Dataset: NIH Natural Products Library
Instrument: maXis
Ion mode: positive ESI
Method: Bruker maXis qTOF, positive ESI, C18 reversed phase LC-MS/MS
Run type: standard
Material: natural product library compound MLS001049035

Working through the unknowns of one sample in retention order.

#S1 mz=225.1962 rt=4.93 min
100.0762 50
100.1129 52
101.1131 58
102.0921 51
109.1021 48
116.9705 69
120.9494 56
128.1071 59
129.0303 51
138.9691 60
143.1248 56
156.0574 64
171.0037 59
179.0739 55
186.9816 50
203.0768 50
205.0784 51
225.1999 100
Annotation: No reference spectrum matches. No formula scored well. Small ions: 109.1021 C8H13+, 100.1129 C6H14N+.

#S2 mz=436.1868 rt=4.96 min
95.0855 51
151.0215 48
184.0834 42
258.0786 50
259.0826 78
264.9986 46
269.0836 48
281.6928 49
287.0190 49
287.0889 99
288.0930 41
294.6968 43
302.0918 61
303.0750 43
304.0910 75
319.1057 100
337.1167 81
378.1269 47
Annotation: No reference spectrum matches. Tentative formulas, best first: C24H26N3O5+, score 0.39.

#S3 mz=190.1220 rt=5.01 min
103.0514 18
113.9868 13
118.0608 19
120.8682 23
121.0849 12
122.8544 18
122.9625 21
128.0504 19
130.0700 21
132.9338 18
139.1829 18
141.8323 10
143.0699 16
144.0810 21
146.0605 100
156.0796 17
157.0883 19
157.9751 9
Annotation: C12H16NO+; most likely C12H15NO as [M+H]+. No structure assigned. Some main peaks are unassigned, so the spectrum may be mixed.

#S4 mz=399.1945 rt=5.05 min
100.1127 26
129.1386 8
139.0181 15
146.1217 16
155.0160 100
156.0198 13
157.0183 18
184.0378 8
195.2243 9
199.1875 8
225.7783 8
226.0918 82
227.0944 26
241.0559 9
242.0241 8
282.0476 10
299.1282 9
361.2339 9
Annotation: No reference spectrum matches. No formula scored well. Small ions: 129.1386 C7H17N2+, 100.1127 C6H14N+.

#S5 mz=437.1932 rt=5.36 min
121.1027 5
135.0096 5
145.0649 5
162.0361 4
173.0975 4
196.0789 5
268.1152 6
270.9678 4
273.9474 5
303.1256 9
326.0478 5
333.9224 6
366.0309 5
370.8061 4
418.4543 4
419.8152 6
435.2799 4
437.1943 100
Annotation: Best ion formula, uncertain: C24H30NaO6+. This scan alone may not settle the call.

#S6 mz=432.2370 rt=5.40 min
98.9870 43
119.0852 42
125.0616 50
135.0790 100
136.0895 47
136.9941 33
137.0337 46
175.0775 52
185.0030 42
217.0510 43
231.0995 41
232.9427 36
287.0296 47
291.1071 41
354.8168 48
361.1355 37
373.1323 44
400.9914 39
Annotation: Best ion formula, uncertain: C24H34NO6+. This ion alone may not settle the call.
Annotated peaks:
- m/z 119.0852 C9H11+
- m/z 125.0616 C7H9O2+
- m/z 135.0790 C9H11O+
- m/z 175.0775 C11H11O2+
- m/z 217.0510 C12H9O4+
- m/z 231.0995 C14H15O3+

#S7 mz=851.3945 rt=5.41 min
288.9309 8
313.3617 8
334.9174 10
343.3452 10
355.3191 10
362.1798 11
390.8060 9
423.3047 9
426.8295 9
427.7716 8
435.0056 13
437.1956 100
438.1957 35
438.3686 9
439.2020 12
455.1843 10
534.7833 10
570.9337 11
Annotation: Best ion formula, uncertain: C48H60NaO12+. This scan alone may not settle the call.
Annotated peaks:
- m/z 355.3191 C22H43O3+

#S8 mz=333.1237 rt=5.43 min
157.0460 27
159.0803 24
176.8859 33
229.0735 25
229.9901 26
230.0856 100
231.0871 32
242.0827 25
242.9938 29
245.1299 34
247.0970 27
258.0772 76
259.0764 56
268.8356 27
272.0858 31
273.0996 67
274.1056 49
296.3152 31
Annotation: Best ion formula, uncertain: C20H17N2O3+. This scan alone may not settle the call.

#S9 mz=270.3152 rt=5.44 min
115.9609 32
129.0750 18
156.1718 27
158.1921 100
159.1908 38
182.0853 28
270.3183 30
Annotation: Best ion formula, uncertain: C18H40N+. This scan alone may not settle the call. Some main peaks are unassigned, so the spectrum may be mixed.

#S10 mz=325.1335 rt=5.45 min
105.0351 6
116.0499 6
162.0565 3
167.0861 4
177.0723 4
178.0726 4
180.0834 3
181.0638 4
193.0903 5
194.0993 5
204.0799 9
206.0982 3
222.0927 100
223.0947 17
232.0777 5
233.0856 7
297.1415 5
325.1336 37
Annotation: C22H17N2O+; most likely C22H16N2O as [M+H]+. No structure assigned.
Annotated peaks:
- m/z 105.0351 C7H5O+
- m/z 116.0499 C8H6N+
- m/z 167.0861 C13H11+
- m/z 177.0723 C14H9+
- m/z 181.0638 C13H9O+
- m/z 204.0799 C15H10N+
- m/z 222.0927 C15H12NO+
- m/z 232.0777 C16H10NO+ loss of C6H7N
- m/z 297.1415 C21H17N2+ loss of CO
- m/z 325.1336 C22H17N2O+ precursor
Candidates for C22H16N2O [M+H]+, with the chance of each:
- O=C1C(=Nc2ccccc2)C=C(Nc2ccccc2)c2ccccc21 0.15
- none of these 0.85

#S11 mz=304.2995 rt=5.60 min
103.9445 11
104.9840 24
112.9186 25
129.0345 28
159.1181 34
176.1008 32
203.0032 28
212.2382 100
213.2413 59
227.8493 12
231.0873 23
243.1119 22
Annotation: Best ion formula, uncertain: C21H38N+. Some main peaks are unassigned, so the spectrum may be mixed.

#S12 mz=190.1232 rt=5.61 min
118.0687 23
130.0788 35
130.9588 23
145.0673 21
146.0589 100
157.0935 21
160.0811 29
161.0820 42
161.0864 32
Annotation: C12H16NO+; most likely C12H15NO as [M+H]+. No structure assigned.

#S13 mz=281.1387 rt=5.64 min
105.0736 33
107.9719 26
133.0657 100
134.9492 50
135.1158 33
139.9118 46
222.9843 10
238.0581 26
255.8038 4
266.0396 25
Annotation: Best ion formula, uncertain: C15H21O5+. This scan alone may not settle the call. Some main peaks are unassigned, so the spectrum may be mixed.

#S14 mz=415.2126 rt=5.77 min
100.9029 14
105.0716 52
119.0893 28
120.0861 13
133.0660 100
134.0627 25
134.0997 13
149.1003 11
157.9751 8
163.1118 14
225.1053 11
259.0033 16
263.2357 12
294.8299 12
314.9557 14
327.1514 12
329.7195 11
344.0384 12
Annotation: Best ion formula, uncertain: C24H31O6+. This scan alone may not settle the call. Some main peaks are unassigned, so the spectrum may be mixed.

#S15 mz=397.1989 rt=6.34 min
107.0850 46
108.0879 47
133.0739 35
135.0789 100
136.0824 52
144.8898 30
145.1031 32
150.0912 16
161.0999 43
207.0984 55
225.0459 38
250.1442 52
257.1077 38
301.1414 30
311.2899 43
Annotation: Best ion formula, uncertain: C24H29O5+. This scan alone may not settle the call. Some main peaks are unassigned, so the spectrum may be mixed.

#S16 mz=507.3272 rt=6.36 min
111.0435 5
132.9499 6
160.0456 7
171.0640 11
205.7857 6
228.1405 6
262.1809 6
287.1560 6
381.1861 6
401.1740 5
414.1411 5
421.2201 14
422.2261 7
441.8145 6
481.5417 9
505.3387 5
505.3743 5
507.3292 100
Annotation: Best ion formula, uncertain: C29H47O7+. This scan alone may not settle the call.

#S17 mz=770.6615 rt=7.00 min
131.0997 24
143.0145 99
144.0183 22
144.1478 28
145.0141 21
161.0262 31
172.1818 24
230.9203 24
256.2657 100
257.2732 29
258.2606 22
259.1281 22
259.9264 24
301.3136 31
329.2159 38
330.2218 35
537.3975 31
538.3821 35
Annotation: Best ion formula, uncertain: C49H88NO5+. This scan alone may not settle the call.
Annotated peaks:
- m/z 145.0141 C5H5O5+
- m/z 256.2657 C16H34NO+
- m/z 301.3136 C19H41O2+
- m/z 330.2218 C24H28N+

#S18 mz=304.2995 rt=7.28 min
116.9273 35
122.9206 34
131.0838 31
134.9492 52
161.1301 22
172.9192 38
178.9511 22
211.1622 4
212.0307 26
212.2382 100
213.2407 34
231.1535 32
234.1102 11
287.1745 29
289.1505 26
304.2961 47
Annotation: Tentatively Benzododecinium, CCCCCCCCCCCC[N+](C)(C)Cc1ccccc1 or a related isomer (C21H38N, [M]+). Some main peaks are unassigned, so the spectrum may be mixed.

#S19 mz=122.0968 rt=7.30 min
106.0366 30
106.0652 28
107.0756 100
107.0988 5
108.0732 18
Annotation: Composition C8H12N+; not identified further. This scan alone may not settle the call. Some main peaks are unassigned, so the spectrum may be mixed.

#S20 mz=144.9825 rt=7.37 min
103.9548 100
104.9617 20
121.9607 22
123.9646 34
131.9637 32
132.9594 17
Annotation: Likely inorganic or metal-containing ion. This scan alone may not settle the call.

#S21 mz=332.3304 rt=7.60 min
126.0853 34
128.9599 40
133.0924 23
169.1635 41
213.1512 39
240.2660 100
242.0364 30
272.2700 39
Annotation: Best ion formula, uncertain: C23H42N+. Some main peaks are unassigned, so the spectrum may be mixed.

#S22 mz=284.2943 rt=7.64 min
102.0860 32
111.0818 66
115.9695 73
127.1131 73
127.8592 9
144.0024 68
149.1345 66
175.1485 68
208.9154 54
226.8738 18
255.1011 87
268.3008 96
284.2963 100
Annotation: Best ion formula, uncertain: C18H38NO+.

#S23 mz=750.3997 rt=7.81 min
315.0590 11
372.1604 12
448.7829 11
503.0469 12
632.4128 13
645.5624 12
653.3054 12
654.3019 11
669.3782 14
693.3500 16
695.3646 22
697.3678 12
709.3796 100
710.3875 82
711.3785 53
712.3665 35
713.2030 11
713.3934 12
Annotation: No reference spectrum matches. Tentative formulas, best first: C46H56NO8+, score 0.11.

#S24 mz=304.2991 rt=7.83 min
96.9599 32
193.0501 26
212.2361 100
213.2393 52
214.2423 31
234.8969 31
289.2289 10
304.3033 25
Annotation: Best ion formula, uncertain: C21H38N+. Some main peaks are unassigned, so the spectrum may be mixed.

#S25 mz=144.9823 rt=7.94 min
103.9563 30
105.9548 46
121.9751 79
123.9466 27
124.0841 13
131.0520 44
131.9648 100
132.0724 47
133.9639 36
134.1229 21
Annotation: Best ion formula, uncertain: C5H2N2NaS+. This scan alone may not settle the call. Some main peaks are unassigned, so the spectrum may be mixed.
